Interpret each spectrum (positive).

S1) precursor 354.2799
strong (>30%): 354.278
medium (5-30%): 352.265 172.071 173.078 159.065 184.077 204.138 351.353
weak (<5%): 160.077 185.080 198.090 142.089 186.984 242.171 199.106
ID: Best ion formula, uncertain: C24H36NO+. A better scan would help confirm this. RT = 5.9 min

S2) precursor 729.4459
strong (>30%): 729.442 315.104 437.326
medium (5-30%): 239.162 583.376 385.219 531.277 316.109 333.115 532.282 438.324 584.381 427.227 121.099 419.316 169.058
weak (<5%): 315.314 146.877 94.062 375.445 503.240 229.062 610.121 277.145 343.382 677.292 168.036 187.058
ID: C36H66NaO13+; most likely C36H66O13 as [M+Na]+. No structure assigned. RT = 5.9 min.
Chance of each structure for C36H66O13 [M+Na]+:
  48% CCCCCCCCCC(CC(=O)O)OC(=O)CC(CCCCCCCCC)OC1OC(C)C(O)C(O)C1OC1OC(C)C(O)C(O)C1O
  52% not listed

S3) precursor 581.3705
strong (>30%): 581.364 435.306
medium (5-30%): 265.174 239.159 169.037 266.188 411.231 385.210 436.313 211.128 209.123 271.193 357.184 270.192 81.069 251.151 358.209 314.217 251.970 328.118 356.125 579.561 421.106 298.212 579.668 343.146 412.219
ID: Neutral losses: C6H10O4 to 435.306. C30H54NaO9+; most likely C30H54O9 as [M+Na]+. No structure assigned. A better scan would help confirm this. RT = 6.0 min.
Chance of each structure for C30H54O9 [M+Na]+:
  9% CCCCCCCC=CC(CC(=O)O)OC(=O)CC(CCCCCCCCC)OC1OC(C)C(O)C(O)C1O (in silico)
  4% CCCCCCC=CCCCC(CC(=O)OC(CCCCCCC)CC(=O)O)OC1OC(C)C(O)C(O)C1O
  87% not listed

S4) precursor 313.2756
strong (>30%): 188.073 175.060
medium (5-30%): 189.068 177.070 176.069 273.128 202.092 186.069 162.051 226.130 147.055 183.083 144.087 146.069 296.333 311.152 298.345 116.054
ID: Best ion formula, uncertain: C19H37O3+. May be an in-source fragment. Some main peaks are unassigned, so the spectrum may be mixed. RT = 6.0 min

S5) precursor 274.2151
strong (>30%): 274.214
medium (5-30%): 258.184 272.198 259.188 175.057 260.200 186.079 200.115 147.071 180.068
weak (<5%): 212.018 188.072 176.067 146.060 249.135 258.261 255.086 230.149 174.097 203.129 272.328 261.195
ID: Ion formula C18H28NO+; adduct and structure open. A better scan would help confirm this. RT = 6.1 min

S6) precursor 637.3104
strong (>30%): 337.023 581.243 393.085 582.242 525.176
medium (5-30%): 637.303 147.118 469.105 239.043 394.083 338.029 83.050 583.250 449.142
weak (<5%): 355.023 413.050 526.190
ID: Neutral losses: C4H8 to 581.243. Best ion formula, uncertain: C33H51O8P2+. RT = 6.2 min.
Chance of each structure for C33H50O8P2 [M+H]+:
  47% CC(C)(C)c1ccc(OP2(=O)OCC3(CO2)COP(=O)(Oc2ccc(C(C)(C)C)cc2C(C)(C)C)OC3)c(C(C)(C)C)c1
  53% not listed

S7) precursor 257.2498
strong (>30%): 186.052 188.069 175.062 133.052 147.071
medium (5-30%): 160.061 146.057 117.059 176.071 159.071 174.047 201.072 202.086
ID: Best ion formula, uncertain: C16H33O2+. A better scan would help confirm this. Some main peaks are unassigned, so the spectrum may be mixed. RT = 6.4 min

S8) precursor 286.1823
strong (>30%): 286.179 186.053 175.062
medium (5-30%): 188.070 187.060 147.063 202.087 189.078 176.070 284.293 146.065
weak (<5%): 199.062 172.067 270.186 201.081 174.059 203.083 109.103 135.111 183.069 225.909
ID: Probably not a sample metabolite as such: calcium adduct ion, CaC15H29NNa+. RT = 6.5 min

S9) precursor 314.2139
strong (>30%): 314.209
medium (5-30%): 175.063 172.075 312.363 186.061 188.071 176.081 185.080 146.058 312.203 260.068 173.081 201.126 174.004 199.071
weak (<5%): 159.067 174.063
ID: Best ion formula, uncertain: C20H28NO2+. A better scan would help confirm this. RT = 6.6 min

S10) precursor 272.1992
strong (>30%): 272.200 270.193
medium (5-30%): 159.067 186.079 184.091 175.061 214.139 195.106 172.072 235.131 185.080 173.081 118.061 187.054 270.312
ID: Best ion formula, uncertain: C18H26NO+. A better scan would help confirm this. RT = 6.7 min

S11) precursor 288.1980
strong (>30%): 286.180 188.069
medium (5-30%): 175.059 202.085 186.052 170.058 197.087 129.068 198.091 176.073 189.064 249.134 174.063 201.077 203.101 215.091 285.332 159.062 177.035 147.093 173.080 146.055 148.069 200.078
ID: Best ion formula, uncertain: C18H26NO2+. RT = 6.9 min

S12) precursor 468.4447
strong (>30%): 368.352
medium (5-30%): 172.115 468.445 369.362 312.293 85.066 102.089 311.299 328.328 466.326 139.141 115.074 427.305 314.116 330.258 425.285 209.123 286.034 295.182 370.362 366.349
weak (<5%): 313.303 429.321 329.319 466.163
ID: Tentatively CCCCCCCCCCCCCCCCCC(=O)OCCN1C(C)(C)CC(O)CC1(C)C or a related isomer (C29H57NO3, [M+H]+). Likely class: Fatty Acyls. A better scan would help confirm this. RT = 7.0 min.
Chance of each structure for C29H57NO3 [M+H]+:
  69% CCCCCCCCCCCCCCCCCC(=O)OCCN1C(C)(C)CC(O)CC1(C)C
  31% not listed

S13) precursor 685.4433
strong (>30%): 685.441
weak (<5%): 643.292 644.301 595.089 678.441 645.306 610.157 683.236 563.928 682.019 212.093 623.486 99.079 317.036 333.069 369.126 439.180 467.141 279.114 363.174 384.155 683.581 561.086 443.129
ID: Ion formula C42H63NaO4P+; adduct and structure open. This ion alone may not settle the call. RT = 7.0 min

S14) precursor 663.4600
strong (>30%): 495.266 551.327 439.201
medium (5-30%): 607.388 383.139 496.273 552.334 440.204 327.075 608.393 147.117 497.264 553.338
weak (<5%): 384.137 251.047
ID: [M+H]+ of C42H63O4P, probably Tris(2,4-di-tert-butylphenyl)phosphate, CC(C)(C)c1ccc(OP(=O)(Oc2ccc(C(C)(C)C)cc2C(C)(C)C)Oc2ccc(C(C)(C)C)cc2C(C)(C)C)c(C(C)(C)C)c1. Likely class: Organic phosphoric acids and derivatives. RT = 7.2 min.
Chance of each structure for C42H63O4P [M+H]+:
  83% Tris(2,4-di-tert-butylphenyl)phosphate, CC(C)(C)c1ccc(OP(=O)(Oc2ccc(C(C)(C)C)cc2C(C)(C)C)Oc2ccc(C(C)(C)C)cc2C(C)(C)C)c(C(C)(C)C)c1
  17% not listed

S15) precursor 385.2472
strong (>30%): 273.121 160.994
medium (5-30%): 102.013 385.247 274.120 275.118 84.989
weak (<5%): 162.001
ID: C19H37N4S2+; most likely C19H36N4S2 as [M+H]+. No structure assigned. RT = 7.2 min.
Chance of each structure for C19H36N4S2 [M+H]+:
  23% 4,6-bis(octylsulfanyl)-1,3,5-triazin-2-amine, CCCCCCCCSc1nc(N)nc(SCCCCCCCC)n1
  9% 6-(dioctylamino)-1H-1,3,5-triazine-2,4-dithione, CCCCCCCCN(CCCCCCCC)c1nc(=S)[nH]c(=S)[nH]1
  7% CCCCC(CC)CSc1nc(N)nc(SCC(CC)CCCC)n1 (in silico)
  3% 6-[bis(2-ethylhexyl)amino]-1H-1,3,5-triazine-2,4-dithione, CCCCC(CC)CN(CC(CC)CCCC)c1nc(=S)[nH]c(=S)[nH]1
  58% not listed

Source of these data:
Organism or sample type: Pseudomonas aeruginosa
MS platform: microTOF LC
Strain: PA14
Genotype: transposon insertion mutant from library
Extract: ethyl acetate/methanol
Project: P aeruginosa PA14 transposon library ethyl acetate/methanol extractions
